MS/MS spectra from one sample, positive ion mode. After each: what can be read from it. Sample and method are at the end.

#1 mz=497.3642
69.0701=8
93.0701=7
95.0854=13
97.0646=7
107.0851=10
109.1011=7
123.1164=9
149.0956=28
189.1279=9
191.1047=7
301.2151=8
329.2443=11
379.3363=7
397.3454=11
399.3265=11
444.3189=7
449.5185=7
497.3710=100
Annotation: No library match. Formula: undetermined. Small ions: 123.1164 C9H15+, 109.1011 C8H13+, 107.0851 C8H11+, 95.0854 C7H11+, 93.0701 C7H9+, 69.0701 C5H9+. Observed at 350 s.

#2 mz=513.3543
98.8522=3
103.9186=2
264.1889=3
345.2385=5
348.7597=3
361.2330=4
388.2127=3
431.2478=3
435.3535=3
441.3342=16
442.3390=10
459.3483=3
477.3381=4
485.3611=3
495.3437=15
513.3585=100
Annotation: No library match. Formula: undetermined. Precursor loses H2O to 495.3437, CO to 485.3611. Observed at 350 s.

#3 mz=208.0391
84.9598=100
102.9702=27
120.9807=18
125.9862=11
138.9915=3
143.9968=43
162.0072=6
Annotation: Probably not a sample metabolite as such: calcium adduct ion, CaC7H10N3O2+. (p = 0.80). Observed at 350 s.

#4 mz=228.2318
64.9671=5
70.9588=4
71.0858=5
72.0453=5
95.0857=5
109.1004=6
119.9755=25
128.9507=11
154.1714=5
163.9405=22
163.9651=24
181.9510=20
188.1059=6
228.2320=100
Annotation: Likely inorganic or metal-containing ion. A better scan would help confirm this. (p = 0.78). Observed at 351 s.

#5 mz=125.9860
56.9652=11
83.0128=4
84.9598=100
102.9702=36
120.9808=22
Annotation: Probably not a sample metabolite as such: calcium adduct ion, CaC3H4NO2+. (p = 0.65). Observed at 351 s.

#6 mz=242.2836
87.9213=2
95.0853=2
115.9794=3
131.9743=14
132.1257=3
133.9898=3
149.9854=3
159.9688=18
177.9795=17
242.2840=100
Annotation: Tentative composition C16H36N+. A better scan would help confirm this. Observed at 353 s.

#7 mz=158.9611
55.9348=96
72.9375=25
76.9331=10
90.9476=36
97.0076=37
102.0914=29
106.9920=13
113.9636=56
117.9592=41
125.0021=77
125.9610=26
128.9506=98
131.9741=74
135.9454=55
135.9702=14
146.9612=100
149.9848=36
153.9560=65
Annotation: Likely inorganic or metal-containing ion. (p = 0.80). Observed at 353 s.

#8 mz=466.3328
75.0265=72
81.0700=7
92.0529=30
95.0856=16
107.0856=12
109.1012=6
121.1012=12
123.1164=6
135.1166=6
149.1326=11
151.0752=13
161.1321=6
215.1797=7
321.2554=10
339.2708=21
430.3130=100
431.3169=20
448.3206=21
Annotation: [M+H]+ of C27H47NO3S; a weak lead is CSCCNC(=O)CCC(C)C1CCC2C3CCC4CC(O)CCC4(C)C3CC(O)C12C or something close to it. Class: Steroids and steroid derivatives. (p = 0.52). Observed at 355 s.
Structure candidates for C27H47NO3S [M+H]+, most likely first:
  CSCCNC(=O)CCC(C)C1CCC2C3CCC4CC(O)CCC4(C)C3CC(O)C12C, p=25%
  CSCCNC(=O)CCC(C)C1CCC2C3C(O)CC4CC(O)CCC4(C)C3CCC12C, p=19%
  none of these, p=56%
Peak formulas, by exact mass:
  430.3130 C27H44NOS+
  339.2708 C21H39OS+
  215.1797 C16H23+
  161.1321 C12H17+
  151.0752 C9H11O2+
  149.1326 C11H17+
  135.1166 C10H15+
  123.1164 C9H15+
  121.1012 C9H13+
  109.1012 C8H13+
  107.0856 C8H11+
  95.0856 C7H11+
  92.0529 C3H10NS+
  81.0700 C6H9+
  75.0265 C3H7S+

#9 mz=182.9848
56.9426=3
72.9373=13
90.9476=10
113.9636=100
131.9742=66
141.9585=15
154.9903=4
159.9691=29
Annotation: Likely inorganic or metal-containing ion. (p = 0.80). Observed at 356 s.

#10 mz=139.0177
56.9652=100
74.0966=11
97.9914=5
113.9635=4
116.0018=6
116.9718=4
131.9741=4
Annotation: Likely inorganic or metal-containing ion. (p = 0.80). Observed at 357 s.

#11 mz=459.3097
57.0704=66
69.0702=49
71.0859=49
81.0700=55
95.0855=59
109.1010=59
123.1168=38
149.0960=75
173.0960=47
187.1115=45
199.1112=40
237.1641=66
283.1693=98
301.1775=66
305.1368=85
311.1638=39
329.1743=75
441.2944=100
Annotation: Tentative composition C28H43O5+. (p = 0.50). Observed at 358 s.
Peak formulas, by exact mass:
  329.1743 C20H25O4+
  305.1368 C17H21O5+
  283.1693 C19H23O2+
  237.1641 C18H21+
  199.1112 C14H15O+
  187.1115 C13H15O+
  173.0960 C12H13O+
  149.0960 C10H13O+
  123.1168 C9H15+
  109.1010 C8H13+
  95.0855 C7H11+
  81.0700 C6H9+
  71.0859 C5H11+
  69.0702 C5H9+
  57.0704 C4H9+

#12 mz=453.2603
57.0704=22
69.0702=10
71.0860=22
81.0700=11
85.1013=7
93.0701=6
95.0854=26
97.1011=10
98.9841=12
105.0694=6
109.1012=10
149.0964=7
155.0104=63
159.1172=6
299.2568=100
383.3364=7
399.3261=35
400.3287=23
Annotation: Tentative composition C21H42O8P+. Class: Glycerophospholipids. (p = 0.70). Observed at 360 s.
Peak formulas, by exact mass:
  299.2568 C18H35O3+
  159.1172 C12H15+
  155.0104 C3H8O5P+
  149.0964 C10H13O+
  109.1012 C8H13+
  105.0694 C8H9+
  98.9841 H4O4P+
  97.1011 C7H13+
  95.0854 C7H11+
  93.0701 C7H9+
  85.1013 C6H13+
  81.0700 C6H9+
  71.0860 C5H11+
  69.0702 C5H9+
  57.0704 C4H9+

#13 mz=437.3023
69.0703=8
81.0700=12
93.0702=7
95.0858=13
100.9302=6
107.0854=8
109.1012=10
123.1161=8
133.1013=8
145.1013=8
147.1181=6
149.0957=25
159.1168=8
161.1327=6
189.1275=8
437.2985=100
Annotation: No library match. Ranked ion formulas (unconfirmed): C29H41O3+ (89% of fragment height); C24H41N2O5+ (89% of fragment height). Small ions: 161.1327 C12H17+, 159.1168 C12H15+, 145.1013 C11H13+, 133.1013 C10H13+, 123.1161 C9H15+, 109.1012 C8H13+, 107.0854 C8H11+, 95.0858 C7H11+, 93.0702 C7H9+, 81.0700 C6H9+, 69.0703 C5H9+. Observed at 362 s.

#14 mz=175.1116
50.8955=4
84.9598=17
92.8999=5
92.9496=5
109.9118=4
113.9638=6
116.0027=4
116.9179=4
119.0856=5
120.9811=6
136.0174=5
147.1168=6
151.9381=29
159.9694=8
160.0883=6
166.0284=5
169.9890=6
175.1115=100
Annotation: Tentative composition C12H15O+. Possibly formed in the source. Observed at 364 s.

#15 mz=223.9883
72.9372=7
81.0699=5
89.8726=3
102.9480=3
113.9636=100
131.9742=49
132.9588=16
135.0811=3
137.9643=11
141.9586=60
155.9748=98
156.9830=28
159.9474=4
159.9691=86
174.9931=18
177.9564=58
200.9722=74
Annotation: Likely inorganic or metal-containing ion. (p = 0.80). Observed at 365 s.

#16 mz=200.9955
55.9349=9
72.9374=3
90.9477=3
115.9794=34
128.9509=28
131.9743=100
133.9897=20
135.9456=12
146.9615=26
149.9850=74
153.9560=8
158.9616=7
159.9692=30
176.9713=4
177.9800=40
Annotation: Likely inorganic or metal-containing ion. (p = 0.80). Observed at 367 s.

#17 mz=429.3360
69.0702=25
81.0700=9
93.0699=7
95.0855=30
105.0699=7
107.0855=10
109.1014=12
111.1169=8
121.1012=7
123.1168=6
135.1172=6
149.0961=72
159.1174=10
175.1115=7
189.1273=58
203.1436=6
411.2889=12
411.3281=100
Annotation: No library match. Formula: undetermined. Small ions: 159.1174 C12H15+, 149.0961 C10H13O+, 135.1172 C10H15+, 123.1168 C9H15+, 121.1012 C9H13+, 111.1169 C8H15+, 109.1014 C8H13+, 107.0855 C8H11+, 105.0699 C8H9+, 95.0855 C7H11+, 93.0699 C7H9+, 81.0700 C6H9+, 69.0702 C5H9+. Observed at 367 s.

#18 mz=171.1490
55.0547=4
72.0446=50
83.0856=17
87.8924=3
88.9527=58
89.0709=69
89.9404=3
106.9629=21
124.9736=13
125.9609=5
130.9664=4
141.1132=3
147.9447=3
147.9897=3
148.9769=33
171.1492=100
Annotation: Ion C9H19N2O+, likely [M+H]+ of C9H18N2O; structure open. (p = 0.86). Observed at 368 s.
Structure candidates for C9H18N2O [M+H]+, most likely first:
  3-Cyclohexyl-1,1-dimethylurea, CN(C)C(=O)NC1CCCCC1, p=31%
  1-Cyclohexyl-3-ethylurea, CCNC(=O)NC1CCCCC1, p=4%
  none of these, p=65%
Peak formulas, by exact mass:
  171.1492 C9H19N2O+ (precursor)
  89.0709 C3H9N2O+
  83.0856 C6H11+
  72.0446 C3H6NO+
  55.0547 C4H7+

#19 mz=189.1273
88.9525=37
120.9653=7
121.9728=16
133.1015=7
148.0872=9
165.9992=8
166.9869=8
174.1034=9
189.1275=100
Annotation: Tentative composition C13H17O+. This spectrum alone may not be enough to confirm it. Observed at 369 s.

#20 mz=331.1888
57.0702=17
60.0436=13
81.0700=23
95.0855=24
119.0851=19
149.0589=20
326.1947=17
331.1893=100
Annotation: A weak lead: FA 18:4;O2, C18H28O4, [M+Na]+. Another ion of the same compound would help confirm this. (p = 0.52). Observed at 369 s.
Peak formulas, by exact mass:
  331.1893 C18H28NaO4+ (precursor)
  149.0589 C9H9O2+
  119.0851 C9H11+
  95.0855 C7H11+
  81.0700 C6H9+
  57.0702 C4H9+

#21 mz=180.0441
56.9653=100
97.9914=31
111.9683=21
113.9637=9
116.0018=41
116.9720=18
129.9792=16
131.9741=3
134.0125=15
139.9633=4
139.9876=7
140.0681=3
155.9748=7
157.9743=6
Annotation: Probably not a sample metabolite as such: calcium adduct ion, CaC6H10N3O+. (p = 0.52). Observed at 370 s.

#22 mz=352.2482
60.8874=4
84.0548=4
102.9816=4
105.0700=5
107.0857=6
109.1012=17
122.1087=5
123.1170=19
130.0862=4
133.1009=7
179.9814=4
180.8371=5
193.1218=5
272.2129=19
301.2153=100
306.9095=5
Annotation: Ion C20H34NO4+, likely [M+NH4]+ of C20H30O4; structure open. Observed at 371 s.

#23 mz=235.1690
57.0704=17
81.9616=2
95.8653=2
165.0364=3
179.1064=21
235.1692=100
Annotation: Ion C15H23O2+, likely [M+H]+ of C15H22O2; structure open. (p = 0.85). Observed at 371 s.
Structure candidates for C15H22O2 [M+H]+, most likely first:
  3,5-Ditert-butyl-4-hydroxybenzaldehyde, CC(C)(C)c1cc(C=O)cc(C(C)(C)C)c1O, p=34%
  3,5-Di-tert-butylsalicylaldehyde, CC(C)(C)c1cc(C=O)c(O)c(C(C)(C)C)c1, p=11%
  2-methylpropyl 4-tert-butylbenzoate, CC(C)COC(=O)c1ccc(C(C)(C)C)cc1, p=3%
  none of these, p=52%
Peak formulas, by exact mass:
  235.1692 C15H23O2+ (precursor)
  179.1064 C11H15O2+
  57.0704 C4H9+

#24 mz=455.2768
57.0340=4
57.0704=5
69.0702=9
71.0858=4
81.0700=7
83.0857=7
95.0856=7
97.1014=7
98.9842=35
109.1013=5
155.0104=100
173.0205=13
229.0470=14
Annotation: A weak lead: LPG O-15:1, C21H43O8P, [M+H]+. (p = 0.50). Observed at 373 s.
Peak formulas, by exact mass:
  229.0470 C6H14O7P+
  173.0205 C3H10O6P+
  155.0104 C3H8O5P+
  109.1013 C8H13+
  98.9842 H4O4P+
  97.1014 C7H13+
  95.0856 C7H11+
  83.0857 C6H11+
  81.0700 C6H9+
  71.0858 C5H11+
  69.0702 C5H9+
  57.0704 C4H9+
  57.0340 C3H5O+

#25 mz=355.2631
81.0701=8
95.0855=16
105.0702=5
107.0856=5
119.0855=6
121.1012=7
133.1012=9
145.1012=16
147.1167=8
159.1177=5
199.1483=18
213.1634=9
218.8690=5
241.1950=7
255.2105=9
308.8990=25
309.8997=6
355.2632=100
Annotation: Composition C24H35O2+; not identified further. (p = 0.99). Observed at 374 s.
Structure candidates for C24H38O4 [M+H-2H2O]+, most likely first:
  Apocholic acid, CC(CCC(=O)O)C1CCC2=C3CCC4CC(O)CCC4(C)C3CC(O)C21C, p=24%
  3alpha,7beta-Dihydroxy-5beta-chol-22-en-24-oic Acid, CC(C=CC(=O)O)C1CCC2C3C(O)CC4CC(O)CCC4(C)C3CCC12C, p=7%
  none of these, p=69%
Peak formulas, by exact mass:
  355.2632 C24H35O2+ (precursor)
  255.2105 C19H27+
  241.1950 C18H25+
  213.1634 C16H21+
  199.1483 C15H19+
  159.1177 C12H15+
  147.1167 C11H15+
  145.1012 C11H13+
  133.1012 C10H13+
  121.1012 C9H13+
  119.0855 C9H11+
  107.0856 C8H11+
  105.0702 C8H9+
  95.0855 C7H11+
  81.0701 C6H9+

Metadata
Organism or sample type: Rattus norvegicus
Mass spectrometer: maXis
This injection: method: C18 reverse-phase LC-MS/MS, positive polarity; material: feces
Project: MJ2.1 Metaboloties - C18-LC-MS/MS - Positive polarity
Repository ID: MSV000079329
